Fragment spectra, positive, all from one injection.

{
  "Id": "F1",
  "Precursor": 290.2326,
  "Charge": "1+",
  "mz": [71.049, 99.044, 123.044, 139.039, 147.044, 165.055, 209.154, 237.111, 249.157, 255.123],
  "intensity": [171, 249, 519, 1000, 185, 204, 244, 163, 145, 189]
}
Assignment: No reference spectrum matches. No confident formula. Low-mass fragments fit 71.049 C4H7O+. Retention 2.6 min.

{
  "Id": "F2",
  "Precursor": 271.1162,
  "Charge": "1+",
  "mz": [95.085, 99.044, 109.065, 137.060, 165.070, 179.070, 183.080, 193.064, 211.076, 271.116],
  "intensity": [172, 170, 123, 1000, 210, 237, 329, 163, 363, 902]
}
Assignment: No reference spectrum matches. No confident formula. Losses from the precursor: C6H8O6 to 95.085. Low-mass fragments fit 137.060 C8H9O2+, 109.065 C7H9O+, 99.044 C5H7O2+, 95.085 C7H11+. Retention 2.6 min.

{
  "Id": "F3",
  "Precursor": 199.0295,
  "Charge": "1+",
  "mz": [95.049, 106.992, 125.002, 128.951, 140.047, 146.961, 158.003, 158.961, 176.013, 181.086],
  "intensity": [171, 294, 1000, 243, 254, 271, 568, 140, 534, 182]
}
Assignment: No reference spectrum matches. No confident formula. Retention 2.7 min.

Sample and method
Source given for the study: built environment
Mass spectrometer: Q Exactive
Setting: office building
Extract: 50% ethanol
Method: C18 positive ESI Q Exactive Plus
Material: vinyl surface swab
Surface location: floor_by_exit
Dataset: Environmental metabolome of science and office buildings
Tags: built environment
